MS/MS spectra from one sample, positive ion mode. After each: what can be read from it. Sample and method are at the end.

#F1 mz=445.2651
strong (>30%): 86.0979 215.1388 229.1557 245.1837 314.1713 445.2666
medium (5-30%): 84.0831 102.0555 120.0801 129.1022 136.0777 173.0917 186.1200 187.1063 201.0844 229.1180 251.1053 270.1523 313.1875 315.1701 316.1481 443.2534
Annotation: Best ion formula, uncertain: C20H37N4O7+. A better scan would help confirm this. Retention time: 153 s.

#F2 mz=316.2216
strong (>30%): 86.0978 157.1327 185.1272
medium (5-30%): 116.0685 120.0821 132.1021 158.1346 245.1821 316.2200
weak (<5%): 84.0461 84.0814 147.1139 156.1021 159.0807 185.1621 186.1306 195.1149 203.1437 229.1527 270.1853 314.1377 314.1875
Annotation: Best ion formula, uncertain: C15H30N3O4+. A better scan would help confirm this. Retention time: 150 s.

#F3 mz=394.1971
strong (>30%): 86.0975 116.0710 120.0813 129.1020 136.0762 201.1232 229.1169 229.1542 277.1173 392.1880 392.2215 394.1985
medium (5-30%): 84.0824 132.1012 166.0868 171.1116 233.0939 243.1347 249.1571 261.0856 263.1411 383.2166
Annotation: Best ion formula, uncertain: C19H28N3O6+. Retention time: 146 s.
Candidates for C19H27N3O6 [M+H]+, with the chance of each: Glu-Val-Phe, CC(C)C(NC(=O)C(N)CCC(=O)O)C(=O)NC(Cc1ccccc1)C(=O)O, p=0.10; Asp-Leu-Phe, CC(C)CC(NC(=O)C(N)CC(=O)O)C(=O)NC(Cc1ccccc1)C(=O)O, p=0.07; Asp-Ile-Phe, CCC(C)C(NC(=O)C(N)CC(=O)O)C(=O)NC(Cc1ccccc1)C(=O)O, p=0.06; other, p=0.77
Peaks: 394.1985 = precursor; 277.1173 = C14H17N2O4+; 263.1411 = C17H17N3+•; 243.1347 = C11H19N2O4+; 229.1542 = C11H21N2O3+; 201.1232 = C9H17N2O3+; 166.0868 = C9H12NO2+; 136.0762 = C8H10NO+; 132.1012 = C6H14NO2+; 129.1020 = C6H13N2O+; 120.0813 = C8H10N+; 116.0710 = C5H10NO2+; 86.0975 = C5H12N+

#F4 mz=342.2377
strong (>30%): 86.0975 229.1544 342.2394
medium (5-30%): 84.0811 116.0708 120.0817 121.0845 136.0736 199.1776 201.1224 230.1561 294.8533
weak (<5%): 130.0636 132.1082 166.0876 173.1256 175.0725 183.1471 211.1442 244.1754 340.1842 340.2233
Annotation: Likely diprotin A, CCC(C)C(N)C(=O)N1CCCC1C(=O)NC(C(=O)O)C(C)CC or a close isomer (C17H31N3O4, [M+H]+). Likely class: Carboxylic acids and derivatives. Retention time: 153 s.
Candidates for C17H31N3O4 [M+H]+, with the chance of each: diprotin A, CCC(C)C(N)C(=O)N1CCCC1C(=O)NC(C(=O)O)C(C)CC, p=0.31; Leu-Pro-Ile, CCC(C)C(NC(=O)C1CCCN1C(=O)C(N)CC(C)C)C(=O)O, p=0.06; Ile-Pro-Leu, CCC(C)C(N)C(=O)N1CCCC1C(=O)NC(CC(C)C)C(=O)O, p=0.04; Leu-Pro-Leu, CC(C)CC(N)C(=O)N1CCCC1C(=O)NC(CC(C)C)C(=O)O, p=0.03; other, p=0.56
Peaks: 342.2394 = precursor; 229.1544 = C11H21N2O3+; 211.1442 = C11H19N2O2+; 175.0725 = C6H11N2O4+; 166.0876 = C9H12NO2+; 120.0817 = C8H10N+; 116.0708 = C5H10NO2+; 86.0975 = C5H12N+; 84.0811 = C5H10N+

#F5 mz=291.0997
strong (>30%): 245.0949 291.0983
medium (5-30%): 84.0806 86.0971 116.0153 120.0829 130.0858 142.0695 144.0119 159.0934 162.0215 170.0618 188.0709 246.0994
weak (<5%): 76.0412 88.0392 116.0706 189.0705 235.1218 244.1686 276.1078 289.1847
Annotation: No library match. Ranked ion formulas (unconfirmed): C11H19N2O5S+, score 0.59. The first would be C11H18N2O5S as [M+H]+. Assuming C11H19N2O5S+: fragment formulas: 245.0949 C10H17N2O3S+, 189.0705 C7H13N2O2S+, 188.0709 C11H10NO2+, 162.0215 C5H8NO3S+, 144.0119 C5H6NO2S+, 142.0695 C7H12NS+, 130.0858 C6H12NO2+, 116.0706 C5H10NO2+, 88.0392 C3H6NO2+, 86.0971 C5H12N+, 84.0806 C5H10N+. Mass differences fit CH2O2 to 245.0949. Retention time: 150 s.

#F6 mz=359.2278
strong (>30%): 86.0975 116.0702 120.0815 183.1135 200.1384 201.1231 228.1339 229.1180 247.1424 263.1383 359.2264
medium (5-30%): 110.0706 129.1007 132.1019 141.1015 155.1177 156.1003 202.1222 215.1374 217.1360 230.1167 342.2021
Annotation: C16H31N4O5+; most likely C16H30N4O5 as [M+H]+. No structure assigned. Retention time: 153 s.
Candidates for C16H30N4O5 [M+H]+, with the chance of each: Asn-Ile-Ile, CCC(C)C(NC(=O)C(NC(=O)C(N)CC(N)=O)C(C)CC)C(=O)O, p=0.14; Ile-Asn-Ile, CCC(C)C(N)C(=O)NC(CC(N)=O)C(=O)NC(C(=O)O)C(C)CC, p=0.13; Leu-Asn-Ile, CCC(C)C(NC(=O)C(CC(N)=O)NC(=O)C(N)CC(C)C)C(=O)O, p=0.12; Ile-Asn-Leu, CCC(C)C(N)C(=O)NC(CC(N)=O)C(=O)NC(CC(C)C)C(=O)O, p=0.07; Leu-Asn-Leu, CC(C)CC(N)C(=O)NC(CC(N)=O)C(=O)NC(CC(C)C)C(=O)O, p=0.06; other, p=0.48
Peaks: 359.2264 = precursor; 342.2021 = C16H28N3O5+ loss of NH3; 263.1383 = C14H19N2O3+ loss of C2H12N2O2; 229.1180 = C10H17N2O4+; 228.1339 = C10H18N3O3+; 202.1222 = C13H16NO+; 201.1231 = C9H17N2O3+; 183.1135 = C9H15N2O2+; 155.1177 = C8H15N2O+; 132.1019 = C6H14NO2+; 120.0815 = C8H10N+; 116.0702 = C5H10NO2+; 110.0706 = C5H8N3+; 86.0975 = C5H12N+

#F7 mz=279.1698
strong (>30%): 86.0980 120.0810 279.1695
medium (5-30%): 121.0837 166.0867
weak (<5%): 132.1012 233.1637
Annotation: [M+H]+ of C15H22N2O3; a weak lead is H-Ile-Phe, CCC(C)C(N)C(=O)NC(Cc1ccccc1)C(=O)O or something close to it. Likely class: Carboxylic acids and derivatives. A better scan would help confirm this. Retention time: 153 s.
Candidates for C15H22N2O3 [M+H]+, with the chance of each: H-Ile-Phe, CCC(C)C(N)C(=O)NC(Cc1ccccc1)C(=O)O, p=0.26; H-Leu-Phe-OH, CC(C)CC(N)C(=O)NC(Cc1ccccc1)C(=O)O, p=0.16; other, p=0.58
Peaks: 279.1695 = precursor; 166.0867 = C9H12NO2+; 120.0810 = C8H10N+

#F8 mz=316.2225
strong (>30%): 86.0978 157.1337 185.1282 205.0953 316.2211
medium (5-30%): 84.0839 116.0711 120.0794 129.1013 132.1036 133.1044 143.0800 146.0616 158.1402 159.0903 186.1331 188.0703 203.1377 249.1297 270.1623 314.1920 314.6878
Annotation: Best ion formula, uncertain: C15H30N3O4+. A better scan would help confirm this. Retention time: 152 s.

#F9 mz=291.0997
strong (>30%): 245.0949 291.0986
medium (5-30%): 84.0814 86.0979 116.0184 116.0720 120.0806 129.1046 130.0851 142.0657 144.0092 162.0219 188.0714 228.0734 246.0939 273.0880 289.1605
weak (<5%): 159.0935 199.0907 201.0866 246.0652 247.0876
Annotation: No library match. Ranked ion formulas (unconfirmed): C11H19N2O5S+, score 0.54. The first would be C11H18N2O5S as [M+H]+. Assuming C11H19N2O5S+: fragments: 245.0949 C10H17N2O3S+, 201.0866 C8H13N2O4+, 199.0907 C9H15N2OS+, 188.0714 C11H10NO2+, 162.0219 C5H8NO3S+, 142.0657 C10H8N+, 120.0806 C8H10N+, 84.0814 C5H10N+. Mass differences fit CH2O2 to 245.0949. Retention time: 148 s.

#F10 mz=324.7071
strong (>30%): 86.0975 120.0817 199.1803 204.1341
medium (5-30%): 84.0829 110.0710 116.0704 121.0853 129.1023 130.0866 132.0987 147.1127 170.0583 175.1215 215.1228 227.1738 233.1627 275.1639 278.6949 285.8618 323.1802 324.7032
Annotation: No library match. No formula scored well. Small ions: 120.0817 C8H10N+, 116.0704 C5H10NO2+, 110.0710 C5H8N3+. Often a marker: 120.0817 (phenylalanine immonium); isomers are possible. Retention time: 149 s.

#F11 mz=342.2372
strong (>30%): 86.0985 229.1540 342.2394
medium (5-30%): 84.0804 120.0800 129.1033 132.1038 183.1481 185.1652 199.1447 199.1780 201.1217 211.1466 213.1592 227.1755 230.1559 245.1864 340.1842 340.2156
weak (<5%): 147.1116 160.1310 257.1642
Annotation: C17H32N3O4+; most likely C17H31N3O4 as [M+H]+. No structure assigned. A better scan would help confirm this. Retention time: 156 s.
Candidates for C17H31N3O4 [M+H]+, with the chance of each: Ile-Ile-Pro, CCC(C)C(N)C(=O)NC(C(=O)N1CCCC1C(=O)O)C(C)CC, p=0.13; diprotin A, CCC(C)C(N)C(=O)N1CCCC1C(=O)NC(C(=O)O)C(C)CC, p=0.09; Leu-Ile-Pro, CCC(C)C(NC(=O)C(N)CC(C)C)C(=O)N1CCCC1C(=O)O, p=0.07; Ile-Leu-Pro, CCC(C)C(N)C(=O)NC(CC(C)C)C(=O)N1CCCC1C(=O)O, p=0.05; Leu-Leu-Pro, CC(C)CC(N)C(=O)NC(CC(C)C)C(=O)N1CCCC1C(=O)O, p=0.05; other, p=0.61
Peaks: 342.2394 = precursor; 257.1642 = C16H21N2O+ loss of CH11NO3; 245.1864 = C12H25N2O3+ loss of C5H7NO; 229.1540 = C11H21N2O3+; 227.1755 = C12H23N2O2+; 213.1592 = C11H21N2O2+; 199.1447 = C10H19N2O2+; 185.1652 = C10H21N2O+; 129.1033 = C6H13N2O+; 84.0804 = C5H10N+

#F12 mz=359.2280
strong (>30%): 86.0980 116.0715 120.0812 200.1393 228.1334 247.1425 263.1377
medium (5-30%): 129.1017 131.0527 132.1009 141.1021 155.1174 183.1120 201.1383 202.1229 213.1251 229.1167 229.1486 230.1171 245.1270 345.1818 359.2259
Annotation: Best ion formula, uncertain: C16H31N4O5+. Retention time: 148 s.
Peaks: 359.2259 = precursor; 230.1171 = C14H16NO2+; 202.1229 = C13H16NO+; 201.1383 = C13H17N2+; 200.1393 = C9H18N3O2+; 155.1174 = C8H15N2O+; 141.1021 = C7H13N2O+; 129.1017 = C6H13N2O+; 120.0812 = C8H10N+; 116.0715 = C5H10NO2+

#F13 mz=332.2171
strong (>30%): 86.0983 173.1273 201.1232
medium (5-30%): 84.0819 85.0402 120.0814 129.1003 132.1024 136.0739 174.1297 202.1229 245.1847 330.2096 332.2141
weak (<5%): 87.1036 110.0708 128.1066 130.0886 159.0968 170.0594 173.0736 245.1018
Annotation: Composition C15H30N3O5+; not identified further. A better scan would help confirm this. Retention time: 151 s.

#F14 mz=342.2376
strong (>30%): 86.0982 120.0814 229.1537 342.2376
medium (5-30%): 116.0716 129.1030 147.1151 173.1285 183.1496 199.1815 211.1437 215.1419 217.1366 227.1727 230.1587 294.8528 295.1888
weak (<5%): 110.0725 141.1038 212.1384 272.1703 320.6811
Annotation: Composition C17H32N3O4+; not identified further. A better scan would help confirm this. Retention time: 152 s.

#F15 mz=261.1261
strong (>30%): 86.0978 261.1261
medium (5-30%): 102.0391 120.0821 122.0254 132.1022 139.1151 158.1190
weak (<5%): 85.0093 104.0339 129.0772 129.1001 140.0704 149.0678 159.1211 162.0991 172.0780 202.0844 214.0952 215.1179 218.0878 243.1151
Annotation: Best ion formula, uncertain: C11H21N2O3S+. Retention time: 147 s.

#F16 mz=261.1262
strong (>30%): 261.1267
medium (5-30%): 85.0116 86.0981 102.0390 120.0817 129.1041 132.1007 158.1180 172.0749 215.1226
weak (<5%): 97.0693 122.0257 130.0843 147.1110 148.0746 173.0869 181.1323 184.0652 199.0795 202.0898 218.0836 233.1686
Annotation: Best ion formula, uncertain: C11H21N2O3S+. Retention time: 146 s.

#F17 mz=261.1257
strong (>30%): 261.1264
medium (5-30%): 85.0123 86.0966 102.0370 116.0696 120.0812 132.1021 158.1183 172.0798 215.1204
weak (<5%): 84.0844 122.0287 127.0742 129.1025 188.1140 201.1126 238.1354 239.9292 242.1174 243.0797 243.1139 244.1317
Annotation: C11H21N2O3S+; most likely C11H20N2O3S as [M+H]+. No structure assigned. Retention time: 148 s.

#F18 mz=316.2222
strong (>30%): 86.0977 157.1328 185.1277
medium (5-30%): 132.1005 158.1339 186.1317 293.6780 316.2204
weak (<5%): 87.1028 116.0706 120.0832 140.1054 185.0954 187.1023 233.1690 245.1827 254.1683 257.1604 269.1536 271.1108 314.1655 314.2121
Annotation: Best ion formula, uncertain: C15H30N3O4+. A better scan would help confirm this. Retention time: 149 s.

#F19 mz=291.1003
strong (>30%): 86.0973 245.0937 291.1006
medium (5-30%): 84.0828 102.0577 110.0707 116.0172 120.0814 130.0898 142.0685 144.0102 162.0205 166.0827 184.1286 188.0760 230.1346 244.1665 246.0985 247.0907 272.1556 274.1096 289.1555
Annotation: Composition C11H19N2O5S+; not identified further. A better scan would help confirm this. Retention time: 147 s.

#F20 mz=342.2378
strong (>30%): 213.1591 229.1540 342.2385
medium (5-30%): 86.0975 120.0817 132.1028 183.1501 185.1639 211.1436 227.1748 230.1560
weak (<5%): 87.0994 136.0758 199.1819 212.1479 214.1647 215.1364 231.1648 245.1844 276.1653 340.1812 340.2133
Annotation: [M+H]+ of C17H31N3O4; a weak lead is diprotin A, CCC(C)C(N)C(=O)N1CCCC1C(=O)NC(C(=O)O)C(C)CC or something close to it. Likely class: Carboxylic acids and derivatives. Retention time: 157 s.
Candidates for C17H31N3O4 [M+H]+, with the chance of each: diprotin A, CCC(C)C(N)C(=O)N1CCCC1C(=O)NC(C(=O)O)C(C)CC, p=0.16; other, p=0.84
Peaks: 342.2385 = precursor; 229.1540 = C11H21N2O3+; 227.1748 = C12H23N2O2+; 213.1591 = C11H21N2O2+; 211.1436 = C11H19N2O2+; 183.1501 = C10H19N2O+; 132.1028 = C6H14NO2+; 120.0817 = C8H10N+; 86.0975 = C5H12N+

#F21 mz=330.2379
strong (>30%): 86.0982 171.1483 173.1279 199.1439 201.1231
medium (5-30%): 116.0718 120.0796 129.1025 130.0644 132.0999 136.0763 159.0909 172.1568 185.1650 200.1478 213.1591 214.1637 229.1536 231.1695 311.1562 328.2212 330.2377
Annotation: C16H32N3O4+; most likely C16H31N3O4 as [M+H]+. No structure assigned. A better scan would help confirm this. Retention time: 146 s.
Candidates for C16H31N3O4 [M+H]+, with the chance of each: Ile-Val-Val, CCC(C)C(N)C(=O)NC(C(=O)NC(C(=O)O)C(C)C)C(C)C, p=0.07; Leu-Val-Val, CC(C)CC(N)C(=O)NC(C(=O)NC(C(=O)O)C(C)C)C(C)C, p=0.05; other, p=0.88
Peaks: 330.2377 = precursor; 213.1591 = C11H21N2O2+; 201.1231 = C9H17N2O3+; 199.1439 = C10H19N2O2+; 185.1650 = C10H21N2O+; 173.1279 = C8H17N2O2+; 136.0763 = C8H10NO+; 130.0644 = C9H8N+; 129.1025 = C6H13N2O+; 116.0718 = C5H10NO2+

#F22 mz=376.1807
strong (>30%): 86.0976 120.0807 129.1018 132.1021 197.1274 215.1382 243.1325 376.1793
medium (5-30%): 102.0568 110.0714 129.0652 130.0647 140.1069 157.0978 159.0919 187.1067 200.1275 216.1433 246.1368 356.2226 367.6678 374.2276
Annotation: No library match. No formula scored well. Small ions: 159.0919 C10H11N2+, 130.0647 C9H8N+, 120.0807 C8H10N+, 110.0714 C5H8N3+. Often a marker: 159.0919 (tryptophan immonium), 130.0647 (indole methylene), 120.0807 (phenylalanine immonium); isomers are possible. Retention time: 146 s.

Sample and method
Source: Mus musculus
MS platform: maXis
Time: 5 months
Material: feces
Antibiotics: none
Method: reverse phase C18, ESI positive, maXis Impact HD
Treatment: high-fat diet
Extract: ethanol-water (9:1)
Strain: FVB
Health: NASH driven HCC, TGFbrko
Data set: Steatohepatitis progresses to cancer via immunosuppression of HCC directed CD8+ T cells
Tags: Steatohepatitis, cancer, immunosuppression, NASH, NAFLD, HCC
